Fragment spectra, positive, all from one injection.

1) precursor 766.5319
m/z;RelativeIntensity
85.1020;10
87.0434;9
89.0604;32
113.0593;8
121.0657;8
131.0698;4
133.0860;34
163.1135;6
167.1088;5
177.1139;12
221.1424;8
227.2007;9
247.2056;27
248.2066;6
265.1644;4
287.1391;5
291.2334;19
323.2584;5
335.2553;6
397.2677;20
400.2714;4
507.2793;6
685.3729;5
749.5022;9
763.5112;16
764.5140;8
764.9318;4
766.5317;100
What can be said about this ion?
Ion formula probably C39H76NO13+. Retention 383 s.
Peak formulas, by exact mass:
- m/z 85.1020 C6H13+
- m/z 87.0434 C4H7O2+
- m/z 89.0604 C4H9O2+
- m/z 113.0593 C6H9O2+
- m/z 121.0657 C8H9O+
- m/z 131.0698 C6H11O3+
- m/z 221.1424 C13H19NO2+•
- m/z 227.2007 C14H27O2+
- m/z 247.2056 C17H27O+
- m/z 265.1644 C12H25O6+
- m/z 291.2334 C19H31O2+
- m/z 323.2584 C20H35O3+
- m/z 400.2714 C21H38NO6+
- m/z 507.2793 C24H43O11+
- m/z 766.5317 C39H76NO13+ precursor

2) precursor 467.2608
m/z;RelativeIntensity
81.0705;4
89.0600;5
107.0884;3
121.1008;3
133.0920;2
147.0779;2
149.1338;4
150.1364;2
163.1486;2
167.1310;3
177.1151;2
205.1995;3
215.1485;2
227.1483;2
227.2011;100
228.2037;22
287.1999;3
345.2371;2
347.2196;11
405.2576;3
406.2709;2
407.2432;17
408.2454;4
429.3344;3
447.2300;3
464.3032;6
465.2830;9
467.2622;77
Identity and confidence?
Ion C23H40NaO8+, likely [M+Na]+ of C23H40O8; structure open. Retention 383 s.
Peak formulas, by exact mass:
- m/z 89.0600 C4H9O2+
- m/z 149.1338 C11H17+
- m/z 227.2011 C14H27O2+
- m/z 347.2196 C19H32NaO4+ (loss of C4H8O4)
- m/z 467.2622 C23H40NaO8+ precursor

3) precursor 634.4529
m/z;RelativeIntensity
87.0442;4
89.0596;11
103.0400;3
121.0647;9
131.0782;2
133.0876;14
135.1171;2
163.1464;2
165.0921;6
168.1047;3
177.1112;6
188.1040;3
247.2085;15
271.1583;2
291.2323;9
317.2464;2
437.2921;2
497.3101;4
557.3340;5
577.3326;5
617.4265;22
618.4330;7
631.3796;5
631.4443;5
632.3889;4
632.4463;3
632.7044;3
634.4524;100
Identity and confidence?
Composition C33H64NO10+; not identified further. This scan alone may not settle the call. Retention 385 s.

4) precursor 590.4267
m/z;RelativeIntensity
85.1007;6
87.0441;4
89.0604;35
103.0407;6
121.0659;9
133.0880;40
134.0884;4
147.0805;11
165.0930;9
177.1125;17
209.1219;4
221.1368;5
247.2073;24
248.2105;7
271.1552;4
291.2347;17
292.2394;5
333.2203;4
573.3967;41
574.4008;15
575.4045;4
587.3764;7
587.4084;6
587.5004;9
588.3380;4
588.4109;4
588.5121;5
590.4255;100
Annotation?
Composition C31H60NO9+; not identified further. This scan alone may not settle the call. Retention 385 s.

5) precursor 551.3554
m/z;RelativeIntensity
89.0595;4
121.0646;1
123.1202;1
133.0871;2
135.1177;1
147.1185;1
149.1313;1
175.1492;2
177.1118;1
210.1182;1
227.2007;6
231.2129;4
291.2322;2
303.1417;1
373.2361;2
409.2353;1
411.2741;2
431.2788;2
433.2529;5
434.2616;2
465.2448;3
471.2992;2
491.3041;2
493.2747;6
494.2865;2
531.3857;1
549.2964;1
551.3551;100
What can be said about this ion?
Composition C29H52NaO8+; not identified further. Another ion of the same compound would help confirm this. Retention 385 s.

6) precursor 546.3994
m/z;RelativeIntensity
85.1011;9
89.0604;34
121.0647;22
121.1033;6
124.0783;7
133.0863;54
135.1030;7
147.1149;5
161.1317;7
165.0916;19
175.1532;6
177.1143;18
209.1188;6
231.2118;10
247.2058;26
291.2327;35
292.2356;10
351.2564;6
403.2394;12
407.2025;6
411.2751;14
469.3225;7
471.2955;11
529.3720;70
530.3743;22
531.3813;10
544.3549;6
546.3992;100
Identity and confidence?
Composition C29H56NO8+; not identified further. This scan alone may not settle the call. Retention 386 s.
Peak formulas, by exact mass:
- m/z 85.1011 C6H13+
- m/z 121.0647 C8H9O+
- m/z 165.0916 C10H13O2+
- m/z 209.1188 C12H17O3+
- m/z 231.2118 C17H27+
- m/z 247.2058 C17H27O+
- m/z 291.2327 C19H31O2+
- m/z 546.3992 C29H56NO8+ precursor

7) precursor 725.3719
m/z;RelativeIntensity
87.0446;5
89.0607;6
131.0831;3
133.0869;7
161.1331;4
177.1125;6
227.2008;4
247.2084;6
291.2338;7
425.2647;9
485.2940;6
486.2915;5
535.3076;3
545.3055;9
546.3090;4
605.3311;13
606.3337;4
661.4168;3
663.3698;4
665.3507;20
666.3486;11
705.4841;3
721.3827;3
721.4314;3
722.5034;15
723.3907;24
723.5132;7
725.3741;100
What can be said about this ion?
Ion formula probably C35H58NaO14+. This scan alone may not settle the call. Retention 387 s.

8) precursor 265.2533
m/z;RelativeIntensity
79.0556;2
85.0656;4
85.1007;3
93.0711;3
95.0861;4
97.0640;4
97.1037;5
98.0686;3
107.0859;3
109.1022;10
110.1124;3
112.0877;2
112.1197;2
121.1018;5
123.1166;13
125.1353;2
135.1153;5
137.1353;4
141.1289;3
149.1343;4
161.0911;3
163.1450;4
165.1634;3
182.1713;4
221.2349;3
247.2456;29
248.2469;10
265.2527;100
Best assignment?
Composition C18H33O+; not identified further. Retention 389 s.

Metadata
Organism: Homo sapiens
Acquired on: maXis
Study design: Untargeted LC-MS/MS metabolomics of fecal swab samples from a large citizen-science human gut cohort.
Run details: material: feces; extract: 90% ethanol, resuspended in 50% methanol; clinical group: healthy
Project: AmericanGut3K dataset
MassIVE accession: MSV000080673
